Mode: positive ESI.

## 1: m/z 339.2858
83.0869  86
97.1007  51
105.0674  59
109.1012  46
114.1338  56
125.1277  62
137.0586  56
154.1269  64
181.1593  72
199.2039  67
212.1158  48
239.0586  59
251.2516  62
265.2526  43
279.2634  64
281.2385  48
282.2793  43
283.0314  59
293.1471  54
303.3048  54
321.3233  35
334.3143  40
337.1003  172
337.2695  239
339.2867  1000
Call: The ion is C19H40NaO3+. This ion alone may not settle the call. Retention 6.8 min.

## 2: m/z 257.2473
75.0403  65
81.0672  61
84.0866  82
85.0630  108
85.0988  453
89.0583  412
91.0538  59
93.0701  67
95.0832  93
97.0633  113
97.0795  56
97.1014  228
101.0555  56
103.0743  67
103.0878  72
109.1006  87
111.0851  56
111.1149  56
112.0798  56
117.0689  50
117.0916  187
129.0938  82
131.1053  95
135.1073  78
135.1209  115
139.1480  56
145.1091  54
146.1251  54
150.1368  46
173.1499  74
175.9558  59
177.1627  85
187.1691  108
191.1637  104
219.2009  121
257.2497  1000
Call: Low-mass fragments fit 139.1480 C10H19+, 117.0916 C6H13O2+, 97.1014 C7H13+. Retention 6.9 min.

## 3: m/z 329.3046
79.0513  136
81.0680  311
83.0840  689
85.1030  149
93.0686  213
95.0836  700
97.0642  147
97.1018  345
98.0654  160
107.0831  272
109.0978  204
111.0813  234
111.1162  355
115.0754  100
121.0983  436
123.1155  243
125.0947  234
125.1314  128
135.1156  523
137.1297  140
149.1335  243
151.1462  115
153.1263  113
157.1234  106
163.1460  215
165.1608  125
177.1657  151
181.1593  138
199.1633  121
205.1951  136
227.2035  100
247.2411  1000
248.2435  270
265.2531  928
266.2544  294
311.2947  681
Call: The ion is C20H41O3+. This ion alone may not settle the call. Retention 6.9 min.

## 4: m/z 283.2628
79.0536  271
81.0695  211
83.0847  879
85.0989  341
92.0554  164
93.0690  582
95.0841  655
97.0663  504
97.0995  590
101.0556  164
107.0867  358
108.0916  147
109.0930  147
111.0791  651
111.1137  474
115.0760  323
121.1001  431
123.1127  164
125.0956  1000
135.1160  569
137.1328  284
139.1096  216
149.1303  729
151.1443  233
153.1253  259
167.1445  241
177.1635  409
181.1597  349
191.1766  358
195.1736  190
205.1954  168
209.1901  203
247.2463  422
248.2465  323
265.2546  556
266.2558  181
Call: The ion is C18H35O2+. This scan alone may not settle the call. Retention 7.0 min.

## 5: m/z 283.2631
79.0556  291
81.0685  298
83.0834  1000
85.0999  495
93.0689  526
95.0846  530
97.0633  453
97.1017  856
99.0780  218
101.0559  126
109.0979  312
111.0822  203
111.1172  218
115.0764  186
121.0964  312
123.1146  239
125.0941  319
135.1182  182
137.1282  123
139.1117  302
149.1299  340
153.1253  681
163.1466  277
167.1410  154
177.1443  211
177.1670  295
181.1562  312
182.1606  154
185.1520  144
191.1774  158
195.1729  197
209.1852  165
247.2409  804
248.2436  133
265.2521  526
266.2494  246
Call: The ion is C18H35O2+. This scan alone may not settle the call. Some main peaks are unassigned, so the spectrum may be mixed. Retention 7.0 min.

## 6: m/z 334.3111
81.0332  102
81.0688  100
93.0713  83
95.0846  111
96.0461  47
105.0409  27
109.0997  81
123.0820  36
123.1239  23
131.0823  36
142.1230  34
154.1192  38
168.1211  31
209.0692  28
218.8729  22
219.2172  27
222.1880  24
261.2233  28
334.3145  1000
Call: Tentative formulas, best first: C22H40NO+ (score 0.39, explains 30%). Low-mass fragments fit 142.1230 C8H16NO+, 95.0846 C7H11+. Retention 7.1 min.

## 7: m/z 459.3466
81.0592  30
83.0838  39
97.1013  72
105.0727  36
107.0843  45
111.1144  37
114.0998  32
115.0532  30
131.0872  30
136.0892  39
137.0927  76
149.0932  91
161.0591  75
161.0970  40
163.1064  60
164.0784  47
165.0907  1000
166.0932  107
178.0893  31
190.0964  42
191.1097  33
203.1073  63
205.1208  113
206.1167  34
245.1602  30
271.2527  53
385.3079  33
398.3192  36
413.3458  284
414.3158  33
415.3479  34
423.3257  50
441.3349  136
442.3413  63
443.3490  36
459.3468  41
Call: C29H47O4+; most likely C29H46O4 as [M+H]+. No structure assigned. Class: Prenol lipids. Retention 7.1 min.
Peak formulas, by exact mass: m/z 97.1013 C7H13+ | m/z 107.0843 C8H11+ | m/z 161.0591 C10H9O2+ | m/z 165.0907 C10H13O2+ | m/z 203.1073 C13H15O2+ | m/z 205.1208 C13H17O2+ | m/z 423.3257 C29H43O2+ (2 H2O lost) | m/z 441.3349 C29H45O3+ (H2O lost) | m/z 459.3468 C29H47O4+ (precursor)

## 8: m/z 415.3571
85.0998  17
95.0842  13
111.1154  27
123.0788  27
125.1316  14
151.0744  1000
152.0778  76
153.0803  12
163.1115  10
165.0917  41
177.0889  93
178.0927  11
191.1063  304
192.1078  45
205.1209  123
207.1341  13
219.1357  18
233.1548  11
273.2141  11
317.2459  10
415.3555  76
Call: C28H47O2+; most likely C28H46O2 as [M+H]+. No structure assigned. Class: Prenol lipids. Retention 7.2 min.
Peak formulas, by exact mass: m/z 151.0744 C9H11O2+ | m/z 191.1063 C12H15O2+ | m/z 205.1209 C13H17O2+ | m/z 415.3555 C28H47O2+ (precursor)
Ranked candidates for C28H46O2 [M+H]+: CC(C)=CCCC(C)CCCC(C)CCCC1(C)CCc2cc(O)c(C)c(C)c2O1, p=0.28 | CC(C)=CCCC(C)CCCC(C)CCCC1(C)CCc2c(C)c(O)cc(C)c2O1, p=0.13 | something else, p=0.59

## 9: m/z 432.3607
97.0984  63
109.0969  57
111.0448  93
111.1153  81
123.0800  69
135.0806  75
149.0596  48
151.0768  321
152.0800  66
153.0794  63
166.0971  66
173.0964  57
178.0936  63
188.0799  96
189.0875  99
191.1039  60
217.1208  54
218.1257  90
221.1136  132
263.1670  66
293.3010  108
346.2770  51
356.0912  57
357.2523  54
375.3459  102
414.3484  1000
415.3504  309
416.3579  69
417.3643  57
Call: Precursor loses H2O to 414.3484. Low-mass fragments fit 135.0806 C9H11O+. Retention 7.2 min.

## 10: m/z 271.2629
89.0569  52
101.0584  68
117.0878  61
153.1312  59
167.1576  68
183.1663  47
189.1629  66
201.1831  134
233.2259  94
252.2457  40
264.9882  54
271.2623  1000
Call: C17H35O2+; most likely C17H34O2 as [M+H]+. No structure assigned. Retention 7.3 min.

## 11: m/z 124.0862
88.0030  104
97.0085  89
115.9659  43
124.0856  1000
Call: Best ion formula, uncertain: C6H10N3+. This scan alone may not settle the call. Retention 7.3 min.

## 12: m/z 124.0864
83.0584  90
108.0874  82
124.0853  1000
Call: The ion is C6H10N3+. This scan alone may not settle the call. Retention 7.4 min.

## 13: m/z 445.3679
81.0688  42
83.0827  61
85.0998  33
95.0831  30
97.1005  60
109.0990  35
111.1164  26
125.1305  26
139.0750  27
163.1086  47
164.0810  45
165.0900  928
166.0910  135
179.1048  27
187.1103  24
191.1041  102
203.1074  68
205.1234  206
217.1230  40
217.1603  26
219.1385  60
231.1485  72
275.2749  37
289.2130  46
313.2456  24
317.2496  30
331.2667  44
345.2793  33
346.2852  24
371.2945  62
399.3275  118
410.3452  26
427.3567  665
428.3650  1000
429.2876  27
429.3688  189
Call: C29H49O3+; most likely C29H48O3 as [M+H]+. No structure assigned. Class: Prenol lipids. Retention 7.5 min.
Peak formulas, by exact mass: m/z 81.0688 C6H9+ | m/z 97.1005 C7H13+ | m/z 165.0900 C10H13O2+ | m/z 219.1385 C14H19O2+ | m/z 371.2945 C25H39O2+ (C4H10O lost) | m/z 427.3567 C29H47O2+ (H2O lost) | m/z 428.3650 C29H48O2+•
Ranked candidates for C29H48O3 [M+H]+: Cc1c(C)c2c(c(C)c1O)CC(=O)C(C)(CCCC(C)CCCC(C)CCCC(C)C)O2, p=0.04 | Cc1c(C)c2c(c(C)c1O)CCC(C)(CCCC(C)CCCC(C)CCCC(C)C=O)O2 (in silico), p=0.03 | Cc1c(C)c2c(c(C)c1O)CCC(C)(CCCC(C)CCCC(C)CCCC1(C)CO1)O2 (in silico), p=0.03 | something else, p=0.90

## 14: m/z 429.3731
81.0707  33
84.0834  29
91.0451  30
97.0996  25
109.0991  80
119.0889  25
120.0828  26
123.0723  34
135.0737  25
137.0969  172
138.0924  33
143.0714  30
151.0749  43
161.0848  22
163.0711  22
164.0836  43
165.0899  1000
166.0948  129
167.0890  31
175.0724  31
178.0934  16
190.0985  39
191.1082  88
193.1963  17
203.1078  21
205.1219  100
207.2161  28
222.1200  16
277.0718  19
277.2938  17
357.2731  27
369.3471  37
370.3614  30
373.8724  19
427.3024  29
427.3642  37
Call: The ion is C29H49O2+. This scan alone may not settle the call. Retention 7.5 min.
Peak formulas, by exact mass: m/z 151.0749 C9H11O2+ | m/z 165.0899 C10H13O2+ | m/z 205.1219 C13H17O2+

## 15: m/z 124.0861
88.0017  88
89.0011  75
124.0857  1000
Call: Best ion formula, uncertain: C6H10N3+. This scan alone may not settle the call. Retention 7.5 min.

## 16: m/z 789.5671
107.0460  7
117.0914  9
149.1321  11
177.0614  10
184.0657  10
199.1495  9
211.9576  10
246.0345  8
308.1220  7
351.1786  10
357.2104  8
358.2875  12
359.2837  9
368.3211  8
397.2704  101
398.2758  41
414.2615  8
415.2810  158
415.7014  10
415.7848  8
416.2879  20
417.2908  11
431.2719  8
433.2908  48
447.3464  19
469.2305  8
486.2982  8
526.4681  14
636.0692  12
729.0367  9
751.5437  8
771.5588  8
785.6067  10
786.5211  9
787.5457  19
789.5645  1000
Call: Best ion formula, uncertain: C48H78NaO7+. This scan alone may not settle the call. Retention 7.6 min.
Peak formulas, by exact mass: m/z 107.0460 C5H8NaO+ | m/z 117.0914 C6H13O2+ | m/z 149.1321 C11H17+ | m/z 416.2879 C24H41NaO4+• | m/z 447.3464 C28H47O4+ | m/z 789.5645 C48H78NaO7+ (precursor)
Ranked candidates for C48H78O7 [M+Na]+: CC(CCC(=O)O)C1CCC2C3C(O)CC4CC(OC(=O)CCC(C)C5CCC6C7CCC8CC(O)CCC8(C)C7CC(O)C56C)CCC4(C)C3CCC12C, p=0.03 | CC(CCC(=O)OC1CCC2(C)C(C1)CC(O)C1C2CCC2(C)C(C(C)CCC(=O)O)CCC12)C1CCC2C3C(O)CC4CC(O)CCC4(C)C3CCC12C, p=0.03 | CC(CCC(=O)OC1CCC2(C)C(CCC3C2CC(O)C2(C)C(C(C)CCC(=O)O)CCC32)C1)C1CCC2C3CCC4CC(O)CCC4(C)C3CC(O)C12C, p=0.03 | CC(CCC(=O)OC1CC2C(CCC3CC(O)CCC32C)C2CCC(C(C)CCC(=O)O)C12C)C1CCC2C3CCC4CC(O)CCC4(C)C3CC(O)C12C, p=0.03 | something else, p=0.88

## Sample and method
Organism or sample type: Homo sapiens
MS platform: maXis
Clinical group: healthy
Method: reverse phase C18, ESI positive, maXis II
Extract: methanol-water (1:1)
Material: feces
Project: twin study
